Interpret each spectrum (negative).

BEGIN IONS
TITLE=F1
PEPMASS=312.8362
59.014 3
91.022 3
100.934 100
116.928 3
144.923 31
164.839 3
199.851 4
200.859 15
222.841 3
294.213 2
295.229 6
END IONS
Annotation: Likely inorganic or metal-containing ion. Retention time: 330 s. Energy setting: 30.

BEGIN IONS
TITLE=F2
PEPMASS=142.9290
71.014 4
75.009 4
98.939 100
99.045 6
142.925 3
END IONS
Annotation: Likely inorganic or metal-containing ion. Retention time: 330 s. Energy setting: 30.

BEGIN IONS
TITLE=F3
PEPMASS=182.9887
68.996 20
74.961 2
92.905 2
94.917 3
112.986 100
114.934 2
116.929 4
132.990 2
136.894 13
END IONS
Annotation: Likely inorganic or metal-containing ion. Retention time: 331 s. Energy setting: 30.

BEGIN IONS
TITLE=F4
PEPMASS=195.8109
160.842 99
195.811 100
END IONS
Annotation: Likely inorganic or metal-containing ion. Retention time: 331 s. Energy setting: 30.

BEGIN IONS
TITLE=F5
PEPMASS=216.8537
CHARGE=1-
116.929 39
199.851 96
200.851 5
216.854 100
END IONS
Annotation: Likely inorganic or metal-containing ion. Retention time: 331 s. Energy setting: 30.

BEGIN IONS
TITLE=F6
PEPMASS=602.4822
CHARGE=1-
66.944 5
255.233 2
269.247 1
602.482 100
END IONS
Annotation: Ion formula probably C34H68NO5S-. Retention time: 331 s. Energy setting: 30.

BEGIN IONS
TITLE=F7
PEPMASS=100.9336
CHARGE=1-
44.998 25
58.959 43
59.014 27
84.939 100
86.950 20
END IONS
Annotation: Likely inorganic or metal-containing ion. Retention time: 331 s. Energy setting: 30.

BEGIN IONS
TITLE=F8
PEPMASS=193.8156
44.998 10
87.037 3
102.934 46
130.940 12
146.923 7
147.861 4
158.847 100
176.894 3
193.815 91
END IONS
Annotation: Likely inorganic or metal-containing ion. Retention time: 331 s. Energy setting: 30.

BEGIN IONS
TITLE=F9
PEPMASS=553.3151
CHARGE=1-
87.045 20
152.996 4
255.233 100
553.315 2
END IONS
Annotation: Ion formula probably C26H50O10P-. Retention time: 332 s. Energy setting: 30.
Peak assignments: 87.045 C4H7O2- | 255.233 C16H31O2- | 553.315 precursor

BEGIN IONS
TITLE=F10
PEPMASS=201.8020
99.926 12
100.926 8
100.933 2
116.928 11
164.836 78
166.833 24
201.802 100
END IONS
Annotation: Likely inorganic or metal-containing ion. Retention time: 332 s. Energy setting: 30.

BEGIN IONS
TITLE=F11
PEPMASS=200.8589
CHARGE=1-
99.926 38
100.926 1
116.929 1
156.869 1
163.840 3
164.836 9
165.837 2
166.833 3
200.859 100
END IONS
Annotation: Likely inorganic or metal-containing ion. Retention time: 332 s. Energy setting: 30.

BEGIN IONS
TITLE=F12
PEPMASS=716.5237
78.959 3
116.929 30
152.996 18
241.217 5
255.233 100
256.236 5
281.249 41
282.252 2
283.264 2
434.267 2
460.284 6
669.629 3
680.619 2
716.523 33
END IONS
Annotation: Ion C39H75NO8P-, likely [M-H]- of C39H76NO8P; structure open. Likely class: Glycerophospholipids. Retention time: 332 s. Energy setting: 30.
Peak assignments: 152.996 C3H6O5P- | 241.217 C15H29O2- | 255.233 C16H31O2- | 281.249 C18H33O2- | 460.284 C23H43NO6P- | 716.523 precursor
Structure candidates for C39H76NO8P [M-H]-, most likely first: LNAPE 16:0/N-18:1, CCCCCCCCC=CCCCCCCCC(=O)NCCOP(=O)(O)OCC(O)COC(=O)CCCCCCCCCCCCCCC, p=0.24 | CCCCCCC=CCCCCCCCCCC(=O)OCC(O)COP(=O)(O)OCCNC(=O)CCCCCCCCCCCCCCC, p=0.03 | not listed, p=0.73

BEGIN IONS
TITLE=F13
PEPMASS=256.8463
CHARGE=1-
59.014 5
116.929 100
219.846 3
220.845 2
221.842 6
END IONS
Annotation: Likely inorganic or metal-containing ion. Retention time: 332 s. Energy setting: 30.

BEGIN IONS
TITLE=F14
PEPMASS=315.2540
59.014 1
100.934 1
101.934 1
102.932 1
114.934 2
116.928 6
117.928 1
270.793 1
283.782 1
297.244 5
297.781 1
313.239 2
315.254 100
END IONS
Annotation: Ion C18H35O4-, likely [M-H]- of C18H36O4; structure open. Retention time: 333 s. Energy setting: 30.

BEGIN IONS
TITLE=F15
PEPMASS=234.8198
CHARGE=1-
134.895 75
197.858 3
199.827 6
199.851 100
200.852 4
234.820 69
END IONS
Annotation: Likely inorganic or metal-containing ion. Retention time: 333 s. Energy setting: 30.

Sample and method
Organism or sample type: Lacticaseibacillus casei
MS platform: Thermo Orbitrap Exploris 120
Material: bacterial cells
Medium: MRS
Treatment: hydrogen peroxide oxidative stress
Time: 2 hours
Method: negative ion mode, reversed phase
Genotype: evolved strain
Dose: 1.5 mM
Dataset: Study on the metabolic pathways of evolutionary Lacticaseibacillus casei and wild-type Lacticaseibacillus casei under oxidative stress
